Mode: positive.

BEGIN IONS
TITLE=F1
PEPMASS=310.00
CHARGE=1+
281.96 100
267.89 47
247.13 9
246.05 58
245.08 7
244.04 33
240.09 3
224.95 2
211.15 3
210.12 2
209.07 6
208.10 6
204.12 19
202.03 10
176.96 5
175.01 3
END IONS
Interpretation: Reads as inorganic or metal-containing ion. This scan alone may not settle the call. Estimated probability 0.78. RT 3.2 min. CE 35.

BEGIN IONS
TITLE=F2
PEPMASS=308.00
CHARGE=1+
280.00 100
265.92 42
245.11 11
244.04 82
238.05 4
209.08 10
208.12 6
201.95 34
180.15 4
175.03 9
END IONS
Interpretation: Reads as inorganic or metal-containing ion. This scan alone may not settle the call. Estimated probability 0.78. RT 3.2 min. CE 35.

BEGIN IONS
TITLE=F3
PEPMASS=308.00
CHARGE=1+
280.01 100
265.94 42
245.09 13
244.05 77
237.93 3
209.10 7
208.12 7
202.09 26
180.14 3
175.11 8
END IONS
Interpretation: Reads as inorganic or metal-containing ion. This scan alone may not settle the call. Estimated probability 0.78. RT 3.2 min. CE 35.

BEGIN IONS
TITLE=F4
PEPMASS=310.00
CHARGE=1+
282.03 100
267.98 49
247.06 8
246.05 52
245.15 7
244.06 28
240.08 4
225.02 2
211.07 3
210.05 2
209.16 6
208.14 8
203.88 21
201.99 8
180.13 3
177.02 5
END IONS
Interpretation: Reads as inorganic or metal-containing ion. This scan alone may not settle the call. Estimated probability 0.78. RT 3.3 min. CE 35.

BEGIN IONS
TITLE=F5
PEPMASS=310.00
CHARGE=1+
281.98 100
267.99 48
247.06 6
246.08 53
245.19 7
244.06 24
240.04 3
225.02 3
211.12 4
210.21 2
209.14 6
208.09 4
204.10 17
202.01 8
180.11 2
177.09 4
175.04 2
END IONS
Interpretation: Reads as inorganic or metal-containing ion. This scan alone may not settle the call. Estimated probability 0.78. RT 3.2 min. CE 35.

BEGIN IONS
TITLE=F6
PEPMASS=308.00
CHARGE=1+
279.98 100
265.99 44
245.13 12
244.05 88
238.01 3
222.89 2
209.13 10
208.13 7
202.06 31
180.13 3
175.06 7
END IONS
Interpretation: Reads as inorganic or metal-containing ion. This scan alone may not settle the call. Estimated probability 0.78. RT 3.3 min. CE 35.

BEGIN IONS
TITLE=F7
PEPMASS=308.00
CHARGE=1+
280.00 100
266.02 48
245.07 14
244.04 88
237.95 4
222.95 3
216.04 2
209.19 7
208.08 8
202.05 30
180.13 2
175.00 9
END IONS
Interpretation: Reads as inorganic or metal-containing ion. This scan alone may not settle the call. Estimated probability 0.78. RT 3.4 min. CE 35.

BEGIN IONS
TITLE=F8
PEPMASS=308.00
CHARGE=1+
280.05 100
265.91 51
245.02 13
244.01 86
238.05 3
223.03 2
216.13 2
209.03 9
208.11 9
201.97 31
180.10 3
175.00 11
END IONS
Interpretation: Reads as inorganic or metal-containing ion. This scan alone may not settle the call. Estimated probability 0.78. RT 3.3 min. CE 35.

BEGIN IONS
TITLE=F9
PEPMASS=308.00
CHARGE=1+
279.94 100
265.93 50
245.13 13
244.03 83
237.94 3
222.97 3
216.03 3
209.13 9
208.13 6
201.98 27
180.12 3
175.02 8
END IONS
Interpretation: Reads as inorganic or metal-containing ion. This scan alone may not settle the call. Estimated probability 0.78. RT 3.4 min. CE 35.

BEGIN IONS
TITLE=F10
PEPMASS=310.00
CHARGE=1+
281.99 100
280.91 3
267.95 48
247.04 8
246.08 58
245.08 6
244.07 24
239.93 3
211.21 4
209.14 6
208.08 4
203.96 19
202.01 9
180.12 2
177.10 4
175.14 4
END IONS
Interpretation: Reads as inorganic or metal-containing ion. This scan alone may not settle the call. Estimated probability 0.78. RT 3.3 min. CE 35.

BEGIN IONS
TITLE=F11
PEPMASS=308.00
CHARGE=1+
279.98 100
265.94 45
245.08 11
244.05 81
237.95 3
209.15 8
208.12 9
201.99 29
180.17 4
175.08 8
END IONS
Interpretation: Reads as inorganic or metal-containing ion. This scan alone may not settle the call. Estimated probability 0.78. RT 3.3 min. CE 35.

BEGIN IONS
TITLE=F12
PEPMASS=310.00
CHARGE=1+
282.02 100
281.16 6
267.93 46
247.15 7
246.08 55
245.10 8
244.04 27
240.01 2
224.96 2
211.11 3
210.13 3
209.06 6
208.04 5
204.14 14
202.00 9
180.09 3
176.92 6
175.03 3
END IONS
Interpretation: Reads as inorganic or metal-containing ion. This scan alone may not settle the call. Estimated probability 0.78. RT 3.3 min. CE 35.

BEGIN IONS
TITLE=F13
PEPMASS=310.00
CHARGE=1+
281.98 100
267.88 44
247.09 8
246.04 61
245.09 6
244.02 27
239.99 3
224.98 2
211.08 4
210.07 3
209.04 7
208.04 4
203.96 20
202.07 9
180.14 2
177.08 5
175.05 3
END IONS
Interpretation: Reads as inorganic or metal-containing ion. This scan alone may not settle the call. Estimated probability 0.78. RT 3.4 min. CE 35.

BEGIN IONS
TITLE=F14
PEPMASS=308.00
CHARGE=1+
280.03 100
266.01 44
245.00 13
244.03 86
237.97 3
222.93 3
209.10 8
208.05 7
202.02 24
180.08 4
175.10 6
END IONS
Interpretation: Reads as inorganic or metal-containing ion. This scan alone may not settle the call. Estimated probability 0.78. RT 3.4 min. CE 35.

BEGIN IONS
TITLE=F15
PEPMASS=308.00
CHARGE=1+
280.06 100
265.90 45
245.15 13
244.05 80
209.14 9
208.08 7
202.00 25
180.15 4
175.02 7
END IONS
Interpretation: Reads as inorganic or metal-containing ion. This scan alone may not settle the call. Estimated probability 0.78. RT 3.2 min. CE 35.

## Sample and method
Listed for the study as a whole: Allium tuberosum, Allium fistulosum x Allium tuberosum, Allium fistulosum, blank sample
MS platform: LTQ-FT (Thermo Fisher Scientific)
Run details: organism: Allium fistulosum x Allium tuberosum; tissue: leaf; cultivar: Nakamidori
Title: Comaparaive metabolite analysis of three Allium species
